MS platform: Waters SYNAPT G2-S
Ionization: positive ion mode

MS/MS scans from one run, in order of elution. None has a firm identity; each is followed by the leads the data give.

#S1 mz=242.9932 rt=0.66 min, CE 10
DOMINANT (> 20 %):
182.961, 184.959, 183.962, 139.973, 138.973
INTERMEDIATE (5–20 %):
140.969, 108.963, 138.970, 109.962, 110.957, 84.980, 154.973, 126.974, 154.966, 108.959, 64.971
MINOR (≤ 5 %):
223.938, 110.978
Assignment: Likely inorganic or metal-containing ion. The spectrum may be mixed.

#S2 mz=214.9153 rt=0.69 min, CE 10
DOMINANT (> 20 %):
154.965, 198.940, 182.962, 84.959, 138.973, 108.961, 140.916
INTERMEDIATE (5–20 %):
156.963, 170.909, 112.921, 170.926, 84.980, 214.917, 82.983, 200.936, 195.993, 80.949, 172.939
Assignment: Losses from the precursor: CO2 to 170.926, C2H2O3 to 140.916.

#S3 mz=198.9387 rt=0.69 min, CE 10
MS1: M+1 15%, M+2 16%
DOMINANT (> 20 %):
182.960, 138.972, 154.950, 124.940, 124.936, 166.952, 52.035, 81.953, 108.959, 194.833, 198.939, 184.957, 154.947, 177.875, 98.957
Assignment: Losses from the precursor: CO2 to 154.950, C2H2O3 to 124.940.

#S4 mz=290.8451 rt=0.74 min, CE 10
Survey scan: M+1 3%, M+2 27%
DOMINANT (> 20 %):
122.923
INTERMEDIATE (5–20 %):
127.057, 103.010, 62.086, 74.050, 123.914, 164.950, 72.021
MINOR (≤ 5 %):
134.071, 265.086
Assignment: Likely inorganic or metal-containing ion. A better scan would help confirm this.

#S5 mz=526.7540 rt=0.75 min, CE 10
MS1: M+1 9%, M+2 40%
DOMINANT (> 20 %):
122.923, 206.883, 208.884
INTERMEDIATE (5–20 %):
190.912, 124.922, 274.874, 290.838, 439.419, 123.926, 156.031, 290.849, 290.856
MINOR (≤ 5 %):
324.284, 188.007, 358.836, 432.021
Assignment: Likely inorganic or metal-containing ion.

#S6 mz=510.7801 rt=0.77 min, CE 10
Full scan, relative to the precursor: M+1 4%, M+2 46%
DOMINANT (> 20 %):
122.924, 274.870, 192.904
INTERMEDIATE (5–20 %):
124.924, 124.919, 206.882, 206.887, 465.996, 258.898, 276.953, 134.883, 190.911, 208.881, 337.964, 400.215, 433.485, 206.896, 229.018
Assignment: Likely inorganic or metal-containing ion.

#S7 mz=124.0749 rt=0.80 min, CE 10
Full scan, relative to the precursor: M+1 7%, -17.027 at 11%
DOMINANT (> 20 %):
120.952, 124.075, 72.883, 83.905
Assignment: Best ion formula, uncertain: C7H10NO+. Much of the strong signal is not assigned to this ion.

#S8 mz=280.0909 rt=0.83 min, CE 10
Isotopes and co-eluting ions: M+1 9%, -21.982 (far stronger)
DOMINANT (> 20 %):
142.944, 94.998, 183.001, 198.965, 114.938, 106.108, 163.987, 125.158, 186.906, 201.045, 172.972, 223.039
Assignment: Ion formula C8H20NNaO6P+; adduct and structure open. Another ion of the same compound would help confirm this. Much of the strong signal is not assigned to this ion.

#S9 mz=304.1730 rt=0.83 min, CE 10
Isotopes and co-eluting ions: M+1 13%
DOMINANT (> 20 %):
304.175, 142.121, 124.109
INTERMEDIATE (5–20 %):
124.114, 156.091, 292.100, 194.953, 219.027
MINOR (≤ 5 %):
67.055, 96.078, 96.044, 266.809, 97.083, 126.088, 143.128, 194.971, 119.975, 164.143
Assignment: Losses from the precursor: C6H10O5 to 142.121.

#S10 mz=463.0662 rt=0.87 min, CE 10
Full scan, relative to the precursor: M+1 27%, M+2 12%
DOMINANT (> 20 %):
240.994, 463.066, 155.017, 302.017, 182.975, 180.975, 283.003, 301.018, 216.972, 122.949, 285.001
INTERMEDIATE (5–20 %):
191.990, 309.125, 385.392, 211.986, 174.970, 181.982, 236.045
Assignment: Losses from the precursor: C6H10O5 to 301.018, C6H12O6 to 283.003.

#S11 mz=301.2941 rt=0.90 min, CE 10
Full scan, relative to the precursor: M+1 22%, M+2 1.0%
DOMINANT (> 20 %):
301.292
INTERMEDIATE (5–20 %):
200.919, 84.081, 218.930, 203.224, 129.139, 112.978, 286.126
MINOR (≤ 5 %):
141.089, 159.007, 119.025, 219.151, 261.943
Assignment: No annotation.

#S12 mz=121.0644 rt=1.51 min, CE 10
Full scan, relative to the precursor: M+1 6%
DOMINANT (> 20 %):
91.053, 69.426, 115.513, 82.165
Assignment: Ion formula C8H9O+; adduct and structure open. A better scan would help confirm this. Much of the strong signal is not assigned to this ion.

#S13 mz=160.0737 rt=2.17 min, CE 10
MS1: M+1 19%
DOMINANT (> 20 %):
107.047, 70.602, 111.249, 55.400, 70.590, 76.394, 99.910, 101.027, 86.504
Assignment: Ion formula C10H10NO+; adduct and structure open. A better scan would help confirm this. Much of the strong signal is not assigned to this ion.

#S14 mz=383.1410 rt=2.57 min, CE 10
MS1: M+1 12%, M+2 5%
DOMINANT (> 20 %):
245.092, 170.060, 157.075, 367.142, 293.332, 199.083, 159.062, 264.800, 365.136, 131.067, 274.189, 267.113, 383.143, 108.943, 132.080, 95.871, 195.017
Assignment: Unknown.

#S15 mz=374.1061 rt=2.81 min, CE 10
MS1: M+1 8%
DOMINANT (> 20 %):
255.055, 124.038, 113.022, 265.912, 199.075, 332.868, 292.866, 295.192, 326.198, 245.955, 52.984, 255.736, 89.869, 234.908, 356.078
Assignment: Unknown.

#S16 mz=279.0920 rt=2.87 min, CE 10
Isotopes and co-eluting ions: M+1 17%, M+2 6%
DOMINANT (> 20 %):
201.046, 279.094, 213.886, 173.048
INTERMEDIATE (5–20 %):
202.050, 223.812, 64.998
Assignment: Tentatively Triphenylphosphine oxide, O=P(c1ccccc1)(c1ccccc1)c1ccccc1 or a related isomer (C18H15OP, [M+H]+). Likely class: Benzene and substituted derivatives.
Peak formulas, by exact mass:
201.046 = C12H10OP+ (loss of C6H6)
279.094 = C18H16OP+ precursor
Structure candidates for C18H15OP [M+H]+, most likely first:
Triphenylphosphine oxide, O=P(c1ccccc1)(c1ccccc1)c1ccccc1 (36%)
something else (64%)

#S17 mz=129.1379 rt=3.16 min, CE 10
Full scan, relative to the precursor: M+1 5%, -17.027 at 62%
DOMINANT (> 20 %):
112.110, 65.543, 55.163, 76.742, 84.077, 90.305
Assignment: Best ion formula, uncertain: C7H17N2+. A better scan would help confirm this. Much of the strong signal is not assigned to this ion.

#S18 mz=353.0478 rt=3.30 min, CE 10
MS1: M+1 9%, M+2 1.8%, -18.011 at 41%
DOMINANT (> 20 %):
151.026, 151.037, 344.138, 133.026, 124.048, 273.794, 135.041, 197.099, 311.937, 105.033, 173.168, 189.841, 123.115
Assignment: Best ion formula, uncertain: C15H13O10+. Another ion of the same compound would help confirm this. Much of the strong signal is not assigned to this ion.

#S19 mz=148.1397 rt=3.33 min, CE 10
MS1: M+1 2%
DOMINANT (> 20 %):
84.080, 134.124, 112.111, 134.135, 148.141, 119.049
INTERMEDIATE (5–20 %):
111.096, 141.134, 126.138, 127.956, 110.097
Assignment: No confident match or formula.

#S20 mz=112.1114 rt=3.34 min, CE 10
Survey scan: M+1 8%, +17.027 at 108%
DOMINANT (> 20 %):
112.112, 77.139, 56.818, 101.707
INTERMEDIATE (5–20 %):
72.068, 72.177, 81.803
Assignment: Best ion formula, uncertain: C7H14N+. Another ion of the same compound would help confirm this. Much of the strong signal is not assigned to this ion.

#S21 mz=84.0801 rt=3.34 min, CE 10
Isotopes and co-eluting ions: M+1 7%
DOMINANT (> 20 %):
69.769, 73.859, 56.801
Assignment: Ion formula C5H10N+; adduct and structure open. May be an in-source fragment. Much of the strong signal is not assigned to this ion.

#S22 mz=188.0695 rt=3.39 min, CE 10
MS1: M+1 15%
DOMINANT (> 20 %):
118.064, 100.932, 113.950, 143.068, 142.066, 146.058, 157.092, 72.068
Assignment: Ion formula C11H10NO2+; adduct and structure open. Much of the strong signal is not assigned to this ion.

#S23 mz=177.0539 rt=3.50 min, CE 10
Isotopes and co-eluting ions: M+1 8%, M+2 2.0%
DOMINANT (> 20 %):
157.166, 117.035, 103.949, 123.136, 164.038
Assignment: Best ion formula, uncertain: C10H9O3+. May be an in-source fragment. Much of the strong signal is not assigned to this ion.

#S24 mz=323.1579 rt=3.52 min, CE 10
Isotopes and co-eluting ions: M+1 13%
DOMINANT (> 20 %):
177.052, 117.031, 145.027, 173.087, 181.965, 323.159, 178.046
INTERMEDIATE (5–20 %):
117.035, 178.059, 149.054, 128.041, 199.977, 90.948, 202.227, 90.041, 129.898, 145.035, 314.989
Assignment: Best ion formula, uncertain: C16H23N2O5+.

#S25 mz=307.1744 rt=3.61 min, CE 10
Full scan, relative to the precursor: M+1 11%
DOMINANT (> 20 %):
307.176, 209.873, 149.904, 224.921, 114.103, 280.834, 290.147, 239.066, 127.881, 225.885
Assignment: Ion formula C15H23N4O3+; adduct and structure open. A better scan would help confirm this. Much of the strong signal is not assigned to this ion.
